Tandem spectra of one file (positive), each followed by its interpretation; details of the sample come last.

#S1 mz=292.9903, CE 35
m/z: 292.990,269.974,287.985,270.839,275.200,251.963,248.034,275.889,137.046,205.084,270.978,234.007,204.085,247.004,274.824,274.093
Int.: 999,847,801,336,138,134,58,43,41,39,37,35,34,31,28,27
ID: Likely inorganic or metal-containing ion.

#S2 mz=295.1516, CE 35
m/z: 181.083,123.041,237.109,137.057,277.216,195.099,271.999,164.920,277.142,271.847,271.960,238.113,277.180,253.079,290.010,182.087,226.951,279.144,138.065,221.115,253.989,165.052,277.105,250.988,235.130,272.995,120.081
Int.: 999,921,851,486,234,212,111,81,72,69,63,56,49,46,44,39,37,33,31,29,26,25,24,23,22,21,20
ion: C8H14NaO3+,C5H8NaO2+,C11H18NaO4+ (C3H6O lost),C6H10NaO2+,-,C9H16NaO3+,-,-,C14H22NaO4+ (H2O lost),-,-,-,-,-,-,-,-,-,-,-,-,-,-,-,-,-,-
ID: Best ion formula, uncertain: C14H24NaO5+.

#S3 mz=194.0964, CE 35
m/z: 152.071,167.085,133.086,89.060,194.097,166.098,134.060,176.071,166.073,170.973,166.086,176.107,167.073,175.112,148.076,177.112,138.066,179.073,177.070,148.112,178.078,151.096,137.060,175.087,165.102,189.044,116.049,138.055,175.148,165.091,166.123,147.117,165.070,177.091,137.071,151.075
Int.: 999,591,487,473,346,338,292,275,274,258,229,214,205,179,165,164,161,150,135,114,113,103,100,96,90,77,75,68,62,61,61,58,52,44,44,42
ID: Best ion formula, uncertain: C14H12N+. Some main peaks are unassigned, so the spectrum may be mixed.

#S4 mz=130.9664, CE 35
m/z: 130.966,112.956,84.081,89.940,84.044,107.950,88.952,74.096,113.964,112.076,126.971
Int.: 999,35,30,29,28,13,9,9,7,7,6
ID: Probably not a sample metabolite as such: iron adduct ion, FeC2H5NO2+.

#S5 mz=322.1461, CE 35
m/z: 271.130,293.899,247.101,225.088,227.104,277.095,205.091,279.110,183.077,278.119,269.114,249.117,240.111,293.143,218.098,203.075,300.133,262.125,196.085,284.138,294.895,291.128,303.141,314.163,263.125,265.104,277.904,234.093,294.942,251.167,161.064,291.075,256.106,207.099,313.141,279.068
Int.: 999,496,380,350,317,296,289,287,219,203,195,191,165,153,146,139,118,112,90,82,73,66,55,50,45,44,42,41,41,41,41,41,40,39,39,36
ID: Probably not a sample metabolite as such: calcium adduct ion, CaC17H25NONa+.

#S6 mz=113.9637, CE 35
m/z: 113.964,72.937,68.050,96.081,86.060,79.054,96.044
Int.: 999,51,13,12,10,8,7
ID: Probably not a sample metabolite as such: iron adduct ion, FeC2H4NO+.

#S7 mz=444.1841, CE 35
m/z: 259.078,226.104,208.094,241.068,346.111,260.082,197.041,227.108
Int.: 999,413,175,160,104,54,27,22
ion: C9H16NaO7+,C9H17NNaO4+,C9H15NNaO3+,C9H14NaO6+,C12H21NNaO9+ (C6H10O lost),-,-,-
ID: Best ion formula, uncertain: C18H31NNaO10+.

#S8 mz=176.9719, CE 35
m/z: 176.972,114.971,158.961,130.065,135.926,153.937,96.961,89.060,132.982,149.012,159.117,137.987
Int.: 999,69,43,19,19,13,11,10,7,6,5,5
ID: Likely inorganic or metal-containing ion.

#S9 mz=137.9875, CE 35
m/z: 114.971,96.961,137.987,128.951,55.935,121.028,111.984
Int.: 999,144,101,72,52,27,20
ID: Likely inorganic or metal-containing ion.

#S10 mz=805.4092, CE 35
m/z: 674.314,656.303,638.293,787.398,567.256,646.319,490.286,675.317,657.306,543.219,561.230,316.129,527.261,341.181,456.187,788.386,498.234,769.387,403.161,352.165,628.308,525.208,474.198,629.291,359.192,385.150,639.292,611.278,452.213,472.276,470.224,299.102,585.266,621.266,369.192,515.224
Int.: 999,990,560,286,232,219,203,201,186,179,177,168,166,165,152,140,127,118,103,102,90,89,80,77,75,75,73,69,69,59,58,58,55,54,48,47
ion: C31H44N7O10+,C31H42N7O9+,C30H44N3O12+,C37H55N8O11+ (H2O lost),-,C30H44N7O9+,-,-,-,-,C25H33N6O9+,C16H18N3O4+,-,-,-,-,-,C37H53N8O10+ (2 H2O lost),-,C20H22N3O3+,-,-,-,-,-,-,-,C25H39N8O10+,-,-,-,C16H15N2O4+,-,C30H41N2O12+,-,-
ID: Tentatively CC(C)CC(NC(=O)C(C)NC(=O)C(CO)NC(=O)C(CC(C)C)NC(=O)C(Cc1c[nH]c2ccccc12)NC(=O)C(CCC(=O)O)NC(=O)C(N)CO)C(=O)O or a related isomer (C37H56N8O12, [M+H]+).

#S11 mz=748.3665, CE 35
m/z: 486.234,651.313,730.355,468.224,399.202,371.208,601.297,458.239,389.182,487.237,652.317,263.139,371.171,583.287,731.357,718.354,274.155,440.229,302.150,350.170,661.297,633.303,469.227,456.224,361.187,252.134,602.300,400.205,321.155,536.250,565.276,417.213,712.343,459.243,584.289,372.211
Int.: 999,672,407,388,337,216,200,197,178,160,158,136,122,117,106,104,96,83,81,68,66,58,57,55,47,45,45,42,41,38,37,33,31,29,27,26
ion: C24H32N5O6+,C33H43N6O8+ (C5H7NO lost),C38H48N7O8+ (H2O lost),-,-,C20H27N4O3+,C29H41N6O8+,-,C19H25N4O5+,-,-,C14H19N2O3+,C19H23N4O4+,C29H39N6O7+,-,C37H48N7O8+ (CH2O lost),C15H20N3O2+,C23H30N5O4+,C16H20N3O3+,C17H24N3O5+,C34H41N6O8+ (C4H9NO lost),C33H41N6O7+,-,-,C18H25N4O4+,C12H18N3O3+,-,-,C15H21N4O4+,-,-,-,-,-,-,-
ID: Tentatively O=C(CNC(=O)C1CCCN1C(=O)C1CCCN1)NC(Cc1ccccc1)C(=O)NC(CO)C(=O)N1CCCC1C(=O)NC(Cc1ccccc1)C(=O)O or a related isomer (C38H49N7O9, [M+H]+).
Chance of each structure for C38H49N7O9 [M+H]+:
  O=C(CNC(=O)C1CCCN1C(=O)C1CCCN1)NC(Cc1ccccc1)C(=O)NC(CO)C(=O)N1CCCC1C(=O)NC(Cc1ccccc1)C(=O)O (29%)
  none of these (71%)

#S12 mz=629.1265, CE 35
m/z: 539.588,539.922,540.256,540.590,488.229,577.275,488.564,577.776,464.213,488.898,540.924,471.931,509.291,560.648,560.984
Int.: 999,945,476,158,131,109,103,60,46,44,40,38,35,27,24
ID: Likely inorganic or metal-containing ion.

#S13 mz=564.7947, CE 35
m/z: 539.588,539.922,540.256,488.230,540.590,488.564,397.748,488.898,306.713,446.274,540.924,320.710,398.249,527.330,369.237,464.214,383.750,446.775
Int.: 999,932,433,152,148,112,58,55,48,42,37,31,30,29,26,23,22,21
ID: Likely inorganic or metal-containing ion.

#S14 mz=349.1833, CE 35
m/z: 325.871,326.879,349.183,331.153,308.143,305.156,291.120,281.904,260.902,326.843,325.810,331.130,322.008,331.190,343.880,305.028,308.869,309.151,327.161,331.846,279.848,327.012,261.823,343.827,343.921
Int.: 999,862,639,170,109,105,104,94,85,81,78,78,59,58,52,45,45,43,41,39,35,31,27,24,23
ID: Best ion formula, uncertain: C14H30NaO8+. Some main peaks are unassigned, so the spectrum may be mixed.

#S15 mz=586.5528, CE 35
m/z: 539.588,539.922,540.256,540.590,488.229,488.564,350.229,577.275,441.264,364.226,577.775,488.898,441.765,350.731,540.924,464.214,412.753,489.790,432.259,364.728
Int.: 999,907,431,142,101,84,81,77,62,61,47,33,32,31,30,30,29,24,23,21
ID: Likely inorganic or metal-containing ion.

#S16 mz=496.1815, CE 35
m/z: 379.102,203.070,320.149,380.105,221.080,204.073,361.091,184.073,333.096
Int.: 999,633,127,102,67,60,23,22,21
ion: C18H19O9+,C12H11O3+,C17H22NO5+,-,C12H13O4+,-,-,-,-
ID: Best ion formula, uncertain: C23H30NO11+.
